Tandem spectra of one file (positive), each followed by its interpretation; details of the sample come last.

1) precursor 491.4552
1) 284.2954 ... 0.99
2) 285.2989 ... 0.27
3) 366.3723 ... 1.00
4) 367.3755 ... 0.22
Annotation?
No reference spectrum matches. Ranked ion formulas (unconfirmed): C31H59N2O2+ 0.19. Retention time: 10.6 min.

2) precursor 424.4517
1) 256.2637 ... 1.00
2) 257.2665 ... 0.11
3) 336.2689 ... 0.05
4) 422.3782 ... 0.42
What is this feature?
Ion C28H58NO+, likely [M+H]+ of C28H57NO; structure open. Confidence 0.89. Retention time: 10.7 min.
Structure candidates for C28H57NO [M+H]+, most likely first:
- 21% N-dodecylhexadecanamide, CCCCCCCCCCCCCCCC(=O)NCCCCCCCCCCCC
- 79% something else
Peak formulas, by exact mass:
- 256.2637 = C16H34NO+ (loss of C12H24)

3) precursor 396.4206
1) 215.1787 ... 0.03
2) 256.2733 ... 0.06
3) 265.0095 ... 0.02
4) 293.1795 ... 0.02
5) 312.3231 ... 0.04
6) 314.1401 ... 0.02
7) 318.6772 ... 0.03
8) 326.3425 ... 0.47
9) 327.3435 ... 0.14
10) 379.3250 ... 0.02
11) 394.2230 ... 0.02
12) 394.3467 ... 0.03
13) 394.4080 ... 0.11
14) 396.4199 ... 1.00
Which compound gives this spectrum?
Ion formula probably C26H54NO+. This scan alone may not settle the call. Confidence 0.79. Retention time: 10.7 min.
Peak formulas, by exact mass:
- 326.3425 = C21H44NO+ (loss of C5H10)
- 396.4199 = C26H54NO+ precursor

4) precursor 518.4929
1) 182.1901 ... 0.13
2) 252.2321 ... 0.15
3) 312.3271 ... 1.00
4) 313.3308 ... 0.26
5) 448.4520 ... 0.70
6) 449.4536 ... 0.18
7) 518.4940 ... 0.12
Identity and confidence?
Ion formula probably C34H64NO2+. This scan alone may not settle the call. Confidence 0.80. Retention time: 10.7 min.
Peak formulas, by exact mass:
- 182.1901 = C12H24N+
- 252.2321 = C16H30NO+
- 312.3271 = C20H42NO+
- 448.4520 = C30H58NO+ (loss of C4H6O)
- 518.4940 = C34H64NO2+ precursor

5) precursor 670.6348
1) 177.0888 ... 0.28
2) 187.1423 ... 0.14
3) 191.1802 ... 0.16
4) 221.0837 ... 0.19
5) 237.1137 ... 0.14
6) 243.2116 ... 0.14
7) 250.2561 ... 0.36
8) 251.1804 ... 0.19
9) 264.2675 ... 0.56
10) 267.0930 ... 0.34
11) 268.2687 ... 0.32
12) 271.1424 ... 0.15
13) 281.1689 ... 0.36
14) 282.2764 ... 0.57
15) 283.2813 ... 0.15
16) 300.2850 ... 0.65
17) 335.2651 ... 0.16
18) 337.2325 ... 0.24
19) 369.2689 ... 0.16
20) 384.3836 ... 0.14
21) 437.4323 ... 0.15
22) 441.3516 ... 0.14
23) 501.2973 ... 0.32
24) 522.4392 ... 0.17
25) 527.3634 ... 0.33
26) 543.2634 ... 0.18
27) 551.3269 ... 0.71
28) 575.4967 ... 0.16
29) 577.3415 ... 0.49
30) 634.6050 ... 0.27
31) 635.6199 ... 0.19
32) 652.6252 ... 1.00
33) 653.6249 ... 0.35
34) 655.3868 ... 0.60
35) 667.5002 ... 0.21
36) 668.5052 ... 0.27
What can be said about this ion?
Likely the lipid Cer 41:0;O4 (C41H83NO5, [M+H]+). Some main peaks are unassigned, so the spectrum may be mixed. Retention time: 10.7 min.

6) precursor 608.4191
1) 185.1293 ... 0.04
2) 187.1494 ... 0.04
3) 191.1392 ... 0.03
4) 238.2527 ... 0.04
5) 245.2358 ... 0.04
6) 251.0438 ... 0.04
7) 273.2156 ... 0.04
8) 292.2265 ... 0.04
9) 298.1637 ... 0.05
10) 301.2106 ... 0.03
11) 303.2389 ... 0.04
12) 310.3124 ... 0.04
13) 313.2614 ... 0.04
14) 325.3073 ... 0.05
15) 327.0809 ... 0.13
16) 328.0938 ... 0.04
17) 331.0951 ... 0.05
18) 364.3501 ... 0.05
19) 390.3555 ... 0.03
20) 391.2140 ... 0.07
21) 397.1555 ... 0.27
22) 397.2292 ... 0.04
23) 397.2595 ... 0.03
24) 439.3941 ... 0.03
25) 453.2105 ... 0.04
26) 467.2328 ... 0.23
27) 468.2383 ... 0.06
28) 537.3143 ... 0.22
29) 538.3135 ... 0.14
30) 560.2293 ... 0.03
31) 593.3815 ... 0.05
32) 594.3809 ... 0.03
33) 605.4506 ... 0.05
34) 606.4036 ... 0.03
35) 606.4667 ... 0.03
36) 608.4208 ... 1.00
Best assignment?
Ion formula probably C36H60NNaO3P+. This ion alone may not settle the call. Retention time: 10.8 min.

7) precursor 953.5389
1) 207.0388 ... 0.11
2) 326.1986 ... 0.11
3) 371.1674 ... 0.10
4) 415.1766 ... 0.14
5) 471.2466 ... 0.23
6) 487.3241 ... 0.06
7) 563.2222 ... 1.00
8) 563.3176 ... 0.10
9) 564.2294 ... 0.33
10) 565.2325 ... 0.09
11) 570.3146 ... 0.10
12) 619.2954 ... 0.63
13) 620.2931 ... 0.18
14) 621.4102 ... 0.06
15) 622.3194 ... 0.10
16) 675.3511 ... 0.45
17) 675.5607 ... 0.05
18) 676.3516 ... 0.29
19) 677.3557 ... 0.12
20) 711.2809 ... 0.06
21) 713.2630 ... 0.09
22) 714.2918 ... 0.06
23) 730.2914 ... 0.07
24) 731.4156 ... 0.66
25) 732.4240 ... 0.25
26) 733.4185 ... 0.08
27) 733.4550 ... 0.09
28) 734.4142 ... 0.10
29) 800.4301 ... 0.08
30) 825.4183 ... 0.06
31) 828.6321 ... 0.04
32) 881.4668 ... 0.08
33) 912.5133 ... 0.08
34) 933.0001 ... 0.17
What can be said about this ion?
Ion formula probably C56H74N4NaO8+. This ion alone may not settle the call. Confidence 0.64. Retention time: 10.8 min.
Peak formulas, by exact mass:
- 207.0388 = C9H7N2O4+
- 563.2222 = C28H34N3NaO8+•
- 564.2294 = C28H35N3NaO8+
- 676.3516 = C43H47N3NaO3+
- 711.2809 = C40H40N4NaO7+
- 825.4183 = C48H58N4NaO7+ (loss of C8H16O)
- 881.4668 = C53H66N2NaO8+ (loss of C3H8N2)

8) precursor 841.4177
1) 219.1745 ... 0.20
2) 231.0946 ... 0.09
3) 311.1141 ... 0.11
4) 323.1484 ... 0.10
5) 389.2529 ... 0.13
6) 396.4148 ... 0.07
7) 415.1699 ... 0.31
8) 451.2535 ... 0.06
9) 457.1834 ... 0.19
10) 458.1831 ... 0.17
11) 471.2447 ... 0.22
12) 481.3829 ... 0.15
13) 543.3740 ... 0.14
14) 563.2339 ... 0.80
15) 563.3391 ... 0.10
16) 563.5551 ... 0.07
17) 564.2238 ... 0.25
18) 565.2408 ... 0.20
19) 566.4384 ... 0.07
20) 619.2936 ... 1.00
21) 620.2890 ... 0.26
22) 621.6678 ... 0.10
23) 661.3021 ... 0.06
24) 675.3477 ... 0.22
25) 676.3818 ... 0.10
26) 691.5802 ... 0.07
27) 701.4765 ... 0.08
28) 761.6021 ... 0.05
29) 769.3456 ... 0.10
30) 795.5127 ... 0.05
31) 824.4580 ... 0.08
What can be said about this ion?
Ion formula probably C49H61O12+. This scan alone may not settle the call. Retention time: 10.8 min.

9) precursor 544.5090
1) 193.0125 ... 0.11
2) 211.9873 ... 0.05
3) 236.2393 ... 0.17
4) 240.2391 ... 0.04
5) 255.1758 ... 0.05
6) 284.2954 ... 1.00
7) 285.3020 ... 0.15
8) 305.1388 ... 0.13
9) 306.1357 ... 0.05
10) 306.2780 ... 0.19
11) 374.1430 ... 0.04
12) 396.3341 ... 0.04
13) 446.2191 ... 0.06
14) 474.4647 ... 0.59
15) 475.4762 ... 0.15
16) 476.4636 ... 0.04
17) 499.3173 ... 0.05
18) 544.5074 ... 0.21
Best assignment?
Ion formula probably C36H66NO2+. Confidence 0.59. Retention time: 10.8 min.
Peak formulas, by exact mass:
- 284.2954 = C18H38NO+
- 306.2780 = C20H36NO+
- 474.4647 = C32H60NO+ (loss of C4H6O)
- 544.5074 = C36H66NO2+ precursor

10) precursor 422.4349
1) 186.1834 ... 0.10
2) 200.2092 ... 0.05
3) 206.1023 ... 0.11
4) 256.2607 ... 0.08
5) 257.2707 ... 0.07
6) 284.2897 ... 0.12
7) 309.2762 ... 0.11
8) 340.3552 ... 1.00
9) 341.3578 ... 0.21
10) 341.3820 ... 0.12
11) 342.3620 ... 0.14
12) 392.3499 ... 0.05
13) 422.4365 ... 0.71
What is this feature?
Ion formula probably C28H56NO+. This scan alone may not settle the call. Retention time: 10.9 min.

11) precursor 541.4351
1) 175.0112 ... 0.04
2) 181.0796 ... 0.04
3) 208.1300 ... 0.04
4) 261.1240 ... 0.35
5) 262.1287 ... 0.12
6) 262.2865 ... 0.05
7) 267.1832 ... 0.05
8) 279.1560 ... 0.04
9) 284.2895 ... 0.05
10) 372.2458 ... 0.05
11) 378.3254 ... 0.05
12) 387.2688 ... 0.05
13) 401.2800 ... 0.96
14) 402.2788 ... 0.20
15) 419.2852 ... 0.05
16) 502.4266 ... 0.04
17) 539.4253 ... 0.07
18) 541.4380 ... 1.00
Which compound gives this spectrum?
Ion formula probably C30H63NaO4P+. This scan alone may not settle the call. Confidence 0.69. Retention time: 11.1 min.
Peak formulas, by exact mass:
- 401.2800 = C20H43NaO4P+ (loss of C10H20)
- 541.4380 = C30H63NaO4P+ precursor

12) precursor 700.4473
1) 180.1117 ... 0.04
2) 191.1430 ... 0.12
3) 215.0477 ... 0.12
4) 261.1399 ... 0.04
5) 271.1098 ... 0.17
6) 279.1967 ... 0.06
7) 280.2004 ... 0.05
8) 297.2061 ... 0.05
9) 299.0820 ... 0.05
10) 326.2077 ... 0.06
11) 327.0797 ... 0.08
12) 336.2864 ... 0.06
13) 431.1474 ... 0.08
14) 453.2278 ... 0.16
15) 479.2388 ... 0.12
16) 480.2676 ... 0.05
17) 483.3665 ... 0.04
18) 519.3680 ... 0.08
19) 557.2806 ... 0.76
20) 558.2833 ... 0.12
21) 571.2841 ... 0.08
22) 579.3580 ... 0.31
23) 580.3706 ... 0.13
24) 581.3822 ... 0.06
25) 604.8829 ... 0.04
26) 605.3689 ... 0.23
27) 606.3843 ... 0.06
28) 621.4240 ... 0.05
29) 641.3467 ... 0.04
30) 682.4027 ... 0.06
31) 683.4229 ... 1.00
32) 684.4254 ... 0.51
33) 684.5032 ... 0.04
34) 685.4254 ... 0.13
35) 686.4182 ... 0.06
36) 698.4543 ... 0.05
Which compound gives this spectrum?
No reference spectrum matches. Ranked ion formulas (unconfirmed): C46H58N3O3+ 0.25. Mass differences fit NH3 to 683.4229. Retention time: 11.1 min.

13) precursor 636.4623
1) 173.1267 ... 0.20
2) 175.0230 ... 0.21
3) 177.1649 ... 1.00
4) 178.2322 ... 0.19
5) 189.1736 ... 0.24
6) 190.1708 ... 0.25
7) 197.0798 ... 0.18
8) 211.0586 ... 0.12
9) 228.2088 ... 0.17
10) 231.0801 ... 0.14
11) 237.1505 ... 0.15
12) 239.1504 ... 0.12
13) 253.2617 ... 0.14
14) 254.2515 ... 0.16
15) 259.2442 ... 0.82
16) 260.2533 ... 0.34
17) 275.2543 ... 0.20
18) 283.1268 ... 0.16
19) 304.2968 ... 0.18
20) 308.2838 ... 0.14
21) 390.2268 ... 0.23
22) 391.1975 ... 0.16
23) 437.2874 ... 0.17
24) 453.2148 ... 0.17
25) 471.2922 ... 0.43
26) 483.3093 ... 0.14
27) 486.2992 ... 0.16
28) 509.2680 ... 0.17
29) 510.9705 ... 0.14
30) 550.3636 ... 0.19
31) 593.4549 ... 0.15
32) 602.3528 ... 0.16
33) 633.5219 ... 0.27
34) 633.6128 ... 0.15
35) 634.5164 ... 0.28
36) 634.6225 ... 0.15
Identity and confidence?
Ion formula probably C40H62NO5+. This scan alone may not settle the call. Some main peaks are unassigned, so the spectrum may be mixed. Retention time: 11.2 min.

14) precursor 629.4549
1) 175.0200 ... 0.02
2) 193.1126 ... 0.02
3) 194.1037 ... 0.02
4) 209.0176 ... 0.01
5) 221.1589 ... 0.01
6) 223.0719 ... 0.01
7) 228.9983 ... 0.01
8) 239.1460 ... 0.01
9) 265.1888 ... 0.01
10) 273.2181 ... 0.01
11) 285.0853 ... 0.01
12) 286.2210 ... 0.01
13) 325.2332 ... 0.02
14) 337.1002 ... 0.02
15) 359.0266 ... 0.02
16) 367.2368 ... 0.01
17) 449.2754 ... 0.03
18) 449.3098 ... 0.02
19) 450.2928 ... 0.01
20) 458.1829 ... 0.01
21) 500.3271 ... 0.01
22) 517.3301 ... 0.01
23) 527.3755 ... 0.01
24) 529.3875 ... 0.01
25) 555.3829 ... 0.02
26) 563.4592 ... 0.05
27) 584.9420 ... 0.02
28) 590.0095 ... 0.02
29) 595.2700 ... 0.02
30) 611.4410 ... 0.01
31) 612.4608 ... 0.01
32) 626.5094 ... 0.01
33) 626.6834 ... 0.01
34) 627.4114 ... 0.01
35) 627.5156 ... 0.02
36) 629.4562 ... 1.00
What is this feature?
Ion formula probably C40H62NaO4+. This ion alone may not settle the call. Retention time: 11.3 min.

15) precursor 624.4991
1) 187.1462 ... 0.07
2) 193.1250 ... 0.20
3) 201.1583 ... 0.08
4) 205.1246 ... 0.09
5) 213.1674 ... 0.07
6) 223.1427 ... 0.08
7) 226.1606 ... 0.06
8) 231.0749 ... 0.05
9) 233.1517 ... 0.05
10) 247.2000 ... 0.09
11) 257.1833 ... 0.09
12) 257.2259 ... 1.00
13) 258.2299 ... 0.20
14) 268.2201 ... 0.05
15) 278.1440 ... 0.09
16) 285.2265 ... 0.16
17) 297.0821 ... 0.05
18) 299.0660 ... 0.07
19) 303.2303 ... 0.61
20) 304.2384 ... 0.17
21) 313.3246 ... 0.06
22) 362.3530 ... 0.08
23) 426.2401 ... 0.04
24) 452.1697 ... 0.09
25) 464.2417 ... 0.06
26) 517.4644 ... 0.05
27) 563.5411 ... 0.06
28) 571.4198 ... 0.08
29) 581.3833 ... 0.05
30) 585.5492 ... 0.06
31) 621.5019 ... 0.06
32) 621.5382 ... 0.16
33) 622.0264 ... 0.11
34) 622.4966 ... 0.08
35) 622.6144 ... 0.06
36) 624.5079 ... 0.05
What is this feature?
Ion formula probably C40H66NO4+. Confidence 0.80. Retention time: 11.3 min.
Peak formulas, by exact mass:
- 257.2259 = C19H29+
- 303.2303 = C20H31O2+
- 304.2384 = C20H32O2+•

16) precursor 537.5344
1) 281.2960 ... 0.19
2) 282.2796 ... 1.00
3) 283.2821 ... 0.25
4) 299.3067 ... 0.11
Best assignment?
Tentatively N-[2-(hexadecanoylamino)ethyl]hexadecanamide, CCCCCCCCCCCCCCCC(=O)NCCNC(=O)CCCCCCCCCCCCCCC or a related isomer (C34H68N2O2, [M+H]+). Class: Fatty Acyls. Confidence 0.68. Retention time: 11.3 min.
Structure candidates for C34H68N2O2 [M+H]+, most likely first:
- 68% N-[2-(hexadecanoylamino)ethyl]hexadecanamide, CCCCCCCCCCCCCCCC(=O)NCCNC(=O)CCCCCCCCCCCCCCC
- 32% something else
Peak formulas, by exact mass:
- 281.2960 = C18H37N2+
- 282.2796 = C18H36NO+
- 299.3067 = C18H39N2O+

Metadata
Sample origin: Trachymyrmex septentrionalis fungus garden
Acquired on: maXis
Extract: dichloromethane/methanol
Method: C18 reversed phase, ESI, maXis Q-TOF
Material: fungus garden
Project: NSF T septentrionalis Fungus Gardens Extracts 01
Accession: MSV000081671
